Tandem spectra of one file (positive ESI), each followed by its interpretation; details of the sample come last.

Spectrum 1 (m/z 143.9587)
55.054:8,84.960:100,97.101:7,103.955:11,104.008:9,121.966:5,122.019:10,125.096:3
Formula: undetermined. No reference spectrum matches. Retention time: 3.2 min.

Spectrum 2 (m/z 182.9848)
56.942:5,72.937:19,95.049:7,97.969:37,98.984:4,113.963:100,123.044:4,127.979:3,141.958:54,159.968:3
Reads as inorganic or metal-containing ion. Retention time: 3.2 min.

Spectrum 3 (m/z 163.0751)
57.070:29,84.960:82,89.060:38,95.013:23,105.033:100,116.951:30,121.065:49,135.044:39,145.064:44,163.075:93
Likely formula C10H10O2 ([M+H]+, ion C10H11O2+). Retention time: 3.2 min.
Candidates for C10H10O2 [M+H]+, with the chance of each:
- Benzoylacetone, CC(=O)CC(=O)c1ccccc1 (0.16)
- none of these (0.84)
Annotated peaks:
- m/z 95.013 C5H3O2+ (C5H8 lost)
- m/z 105.033 C7H5O+ (C3H6O lost)
- m/z 121.065 C8H9O+ (C2H2O lost)
- m/z 135.044 C8H7O2+ (C2H4 lost)
- m/z 145.064 C10H9O+ (H2O lost)
- m/z 163.075 C10H11O2+ precursor

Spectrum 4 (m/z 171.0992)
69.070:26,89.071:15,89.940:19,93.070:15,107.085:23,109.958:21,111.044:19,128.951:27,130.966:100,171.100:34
Ion formula C7H16NaO3+; adduct and structure open. This ion alone may not settle the call. Some main peaks are unassigned, so the spectrum may be mixed. Retention time: 3.2 min.

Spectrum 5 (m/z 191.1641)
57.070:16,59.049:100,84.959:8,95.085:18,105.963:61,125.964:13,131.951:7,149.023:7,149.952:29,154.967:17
Likely formula C10H22O3 ([M+H]+, ion C10H23O3+). Likely class: Organooxygen compounds. Retention time: 3.2 min.
Annotated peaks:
- m/z 57.070 C4H9+
- m/z 59.049 C3H7O+
- m/z 95.085 C7H11+ (C3H12O3 lost)

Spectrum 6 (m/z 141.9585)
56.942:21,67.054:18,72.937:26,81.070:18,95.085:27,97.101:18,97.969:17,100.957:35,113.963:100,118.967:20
Probably not a sample metabolite as such: iron adduct ion, FeC3H4NO2+. Retention time: 3.2 min.

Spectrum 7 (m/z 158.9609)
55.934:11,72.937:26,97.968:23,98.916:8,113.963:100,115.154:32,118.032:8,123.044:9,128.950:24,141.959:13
Reads as inorganic or metal-containing ion. Retention time: 3.2 min.

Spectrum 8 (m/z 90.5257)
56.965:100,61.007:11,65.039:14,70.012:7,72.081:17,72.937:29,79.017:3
Formula: undetermined. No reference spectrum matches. Retention time: 3.2 min.

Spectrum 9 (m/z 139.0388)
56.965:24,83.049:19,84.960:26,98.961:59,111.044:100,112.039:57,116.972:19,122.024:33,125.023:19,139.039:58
Likely formula C7H6O3 ([M+H]+, ion C7H7O3+). Retention time: 3.3 min.

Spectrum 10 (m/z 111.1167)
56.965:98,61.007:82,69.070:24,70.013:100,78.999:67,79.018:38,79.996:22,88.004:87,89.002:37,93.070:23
Tentative composition C8H15+. Possibly formed in the source. Some main peaks are unassigned, so the spectrum may be mixed. Retention time: 3.3 min.

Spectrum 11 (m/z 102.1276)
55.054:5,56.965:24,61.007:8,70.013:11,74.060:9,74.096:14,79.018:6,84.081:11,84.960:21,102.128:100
Ion formula C6H16N+; adduct and structure open. Retention time: 3.3 min.

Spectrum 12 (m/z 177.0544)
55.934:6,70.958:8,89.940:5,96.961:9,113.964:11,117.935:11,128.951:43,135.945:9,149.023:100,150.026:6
Tentatively Monoethyl phthalate, CCOC(=O)c1ccccc1C(=O)O (C10H10O4, [M+H-H2O]+). Retention time: 3.3 min.
Candidates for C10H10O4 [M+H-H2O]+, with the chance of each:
- Monoethyl phthalate, CCOC(=O)c1ccccc1C(=O)O (0.52)
- none of these (0.48)
Annotated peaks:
- m/z 149.023 C8H5O3+ (C2H4 lost)

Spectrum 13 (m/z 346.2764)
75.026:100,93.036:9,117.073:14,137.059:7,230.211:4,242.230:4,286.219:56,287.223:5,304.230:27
Precursor loses C3H6 to 304.230. Formula candidates: C19H40NO2S+ (score 0.48, explains 81%). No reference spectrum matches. Retention time: 3.3 min.

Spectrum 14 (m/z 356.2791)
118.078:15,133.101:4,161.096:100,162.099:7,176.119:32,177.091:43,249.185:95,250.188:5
Tentatively 1,4-bis(2-tert-butylperoxypropan-2-yl)benzene, CC(C)(C)OOC(C)(C)c1ccc(C(C)(C)OOC(C)(C)C)cc1 (C20H34O4, [M+NH4]+). Retention time: 3.3 min.
Candidates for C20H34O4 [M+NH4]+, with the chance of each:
- 1,4-bis(2-tert-butylperoxypropan-2-yl)benzene, CC(C)(C)OOC(C)(C)c1ccc(C(C)(C)OOC(C)(C)C)cc1 (0.57)
- none of these (0.43)
Annotated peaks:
- m/z 118.078 C9H10+•
- m/z 161.096 C11H13O+
- m/z 176.119 C12H16O+•
- m/z 177.091 C11H13O2+

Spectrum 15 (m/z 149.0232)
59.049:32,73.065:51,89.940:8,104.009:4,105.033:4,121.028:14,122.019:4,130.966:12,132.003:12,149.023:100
Tentative composition C8H5O3+. Possibly formed in the source. Retention time: 3.3 min.

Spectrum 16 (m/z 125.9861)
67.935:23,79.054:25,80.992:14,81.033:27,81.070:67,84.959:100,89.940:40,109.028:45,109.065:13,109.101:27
Formula: undetermined. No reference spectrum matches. Retention time: 3.3 min.

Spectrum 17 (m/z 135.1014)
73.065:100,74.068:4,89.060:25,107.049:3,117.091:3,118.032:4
Likely 2-(2-Ethoxyethoxy)ethanol, CCOCCOCCO (C6H14O3, [M+H]+). Likely class: Organooxygen compounds. Retention time: 3.4 min.
Candidates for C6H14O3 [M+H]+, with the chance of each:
- 2-(2-Ethoxyethoxy)ethanol, CCOCCOCCO (0.80)
- none of these (0.20)
Annotated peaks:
- m/z 73.065 C4H9O+ (C2H6O2 lost)
- m/z 89.060 C4H9O2+ (C2H6O lost)

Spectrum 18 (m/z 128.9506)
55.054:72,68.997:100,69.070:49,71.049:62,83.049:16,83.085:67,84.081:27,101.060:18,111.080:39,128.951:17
Formula: undetermined. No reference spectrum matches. Retention time: 3.4 min.

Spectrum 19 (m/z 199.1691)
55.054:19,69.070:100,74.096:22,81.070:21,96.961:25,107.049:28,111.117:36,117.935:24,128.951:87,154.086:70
Ion formula C12H23O2+; adduct and structure open. Some main peaks are unassigned, so the spectrum may be mixed. Retention time: 3.4 min.

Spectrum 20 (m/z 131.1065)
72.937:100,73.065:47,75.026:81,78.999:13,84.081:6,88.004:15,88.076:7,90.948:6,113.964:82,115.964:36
Likely formula C7H14O2 ([M+H]+, ion C7H15O2+). Some main peaks are unassigned, so the spectrum may be mixed. Retention time: 3.5 min.

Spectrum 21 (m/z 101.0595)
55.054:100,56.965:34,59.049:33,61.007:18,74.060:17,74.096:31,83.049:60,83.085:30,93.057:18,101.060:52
Likely formula C5H8O2 ([M+H]+, ion C5H9O2+). This scan alone may not settle the call. Retention time: 3.5 min.
Candidates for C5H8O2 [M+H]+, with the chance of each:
- Acetylacetone, CC(=O)CC(C)=O (0.22)
- 4-Oxopentanal, CC(=O)CCC=O (0.10)
- Glutaraldehyde, O=CCCCC=O (0.06)
- 5-valerolactone, O=C1CCCCO1 (0.06)
- none of these (0.56)
Annotated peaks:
- m/z 55.054 C4H7+ (CH2O2 lost)
- m/z 59.049 C3H7O+ (C2H2O lost)
- m/z 83.049 C5H7O+ (H2O lost)
- m/z 101.060 C5H9O2+ precursor

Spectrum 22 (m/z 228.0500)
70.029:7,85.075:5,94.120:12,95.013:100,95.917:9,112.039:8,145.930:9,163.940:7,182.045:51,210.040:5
Likely formula C9H9NO6 ([M+H]+, ion C9H10NO6+). Likely class: Carboxylic acids and derivatives. This scan alone may not settle the call. Retention time: 3.6 min.
Candidates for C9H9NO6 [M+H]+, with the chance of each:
- 2-(furan-2-carbonylamino)butanedioic acid, O=C(O)CC(NC(=O)c1ccco1)C(=O)O (in silico) (0.16)
- none of these (0.84)
Annotated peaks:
- m/z 70.029 C3H4NO+
- m/z 95.013 C5H3O2+
- m/z 112.039 C5H6NO2+
- m/z 182.045 C8H8NO4+ (CH2O2 lost)
- m/z 210.040 C9H8NO5+ (H2O lost)

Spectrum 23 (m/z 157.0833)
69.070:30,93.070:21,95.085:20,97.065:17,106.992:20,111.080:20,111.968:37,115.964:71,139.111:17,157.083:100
Ion formula C6H14NaO3+; adduct and structure open. This ion alone may not settle the call. Retention time: 3.7 min.

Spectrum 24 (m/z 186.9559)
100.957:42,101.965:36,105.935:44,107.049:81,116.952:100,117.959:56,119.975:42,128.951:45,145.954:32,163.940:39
Reads as inorganic or metal-containing ion. Retention time: 3.7 min.

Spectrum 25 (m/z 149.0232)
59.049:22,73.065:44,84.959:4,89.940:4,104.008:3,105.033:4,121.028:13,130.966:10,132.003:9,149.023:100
Tentative composition C8H5O3+. Possibly formed in the source. Retention time: 3.7 min.

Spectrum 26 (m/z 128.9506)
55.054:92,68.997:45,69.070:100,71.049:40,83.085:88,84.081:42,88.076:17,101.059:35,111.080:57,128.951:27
Formula: undetermined. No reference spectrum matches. Retention time: 3.7 min.

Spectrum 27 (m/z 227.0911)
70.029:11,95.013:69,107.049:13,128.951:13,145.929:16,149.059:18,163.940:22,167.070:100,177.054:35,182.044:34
Likely formula C11H14O5 ([M+H]+, ion C11H15O5+). Retention time: 3.8 min.
Annotated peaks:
- m/z 95.013 C5H3O2+
- m/z 107.049 C7H7O+
- m/z 149.059 C9H9O2+ (C2H6O3 lost)
- m/z 167.070 C9H11O3+ (C2H4O2 lost)
- m/z 177.054 C10H9O3+ (CH6O2 lost)

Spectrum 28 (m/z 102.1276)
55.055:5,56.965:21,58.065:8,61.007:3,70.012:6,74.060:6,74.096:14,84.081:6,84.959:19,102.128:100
Ion formula C6H16N+; adduct and structure open. Retention time: 3.8 min.

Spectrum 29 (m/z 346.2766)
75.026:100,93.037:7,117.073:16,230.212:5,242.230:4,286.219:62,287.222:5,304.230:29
Precursor loses C3H6 to 304.230. Formula candidates: C19H40NO2S+ (score 0.77, explains 82%). If right, neutral C19H39NO2S, [M+H]+. Assuming C19H40NO2S+: fragment formulas: 304.230 C16H34NO2S+, 286.219 C16H32NOS+, 230.212 C13H28NO2+, 117.073 C6H13S+, 93.037 C3H9OS+, 75.026 C3H7S+. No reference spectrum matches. Retention time: 3.8 min.

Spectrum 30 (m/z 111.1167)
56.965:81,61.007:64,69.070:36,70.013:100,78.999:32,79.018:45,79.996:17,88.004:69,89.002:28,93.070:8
Tentative composition C8H15+. Possibly formed in the source. Some main peaks are unassigned, so the spectrum may be mixed. Retention time: 3.8 min.

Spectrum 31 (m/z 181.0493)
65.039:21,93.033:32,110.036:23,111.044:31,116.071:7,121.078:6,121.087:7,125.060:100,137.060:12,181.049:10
Likely formula C9H8O4 ([M+H]+, ion C9H9O4+). Retention time: 3.8 min.
Candidates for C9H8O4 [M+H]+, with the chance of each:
- (4-formyl-2-methoxyphenyl) formate, COc1cc(C=O)ccc1OC=O (0.07)
- Tolypocladone B, COc1cc(C=CC=O)oc(=O)c1 (0.05)
- Penicillilactone A, COC1=Cc2cocc2COC1=O (0.04)
- none of these (0.84)
Annotated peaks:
- m/z 65.039 C5H5+
- m/z 93.033 C6H5O+ (C3H4O3 lost)
- m/z 110.036 C6H6O2+•
- m/z 111.044 C6H7O2+ (C3H2O2 lost)
- m/z 125.060 C7H9O2+ (C2O2 lost)
- m/z 137.060 C8H9O2+ (CO2 lost)
- m/z 181.049 C9H9O4+ precursor

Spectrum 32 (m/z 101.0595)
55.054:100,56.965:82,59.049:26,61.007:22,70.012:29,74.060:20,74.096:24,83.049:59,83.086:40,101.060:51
Precursor loses H2O to 83.049, C2H2O to 59.049, CH2O2 to 55.054. Fragments with one fitting formula: 83.049 C5H7O+, 59.049 C3H7O+, 55.054 C4H7+. Formula: undetermined. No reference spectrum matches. Retention time: 3.8 min.

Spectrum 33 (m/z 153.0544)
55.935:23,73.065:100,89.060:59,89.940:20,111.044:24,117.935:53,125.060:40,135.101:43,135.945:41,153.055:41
Ion formula C8H9O3+; adduct and structure open. Retention time: 3.9 min.

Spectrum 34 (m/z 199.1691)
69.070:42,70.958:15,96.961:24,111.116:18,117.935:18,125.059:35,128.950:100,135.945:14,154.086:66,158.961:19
Likely formula C12H22O2 ([M+H]+, ion C12H23O2+). Some main peaks are unassigned, so the spectrum may be mixed. Retention time: 3.9 min.

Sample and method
Organisms in the study include: Aspergillaceae sp., Meruliaceae sp.
Mass spectrometer: Q Exactive Plus
Run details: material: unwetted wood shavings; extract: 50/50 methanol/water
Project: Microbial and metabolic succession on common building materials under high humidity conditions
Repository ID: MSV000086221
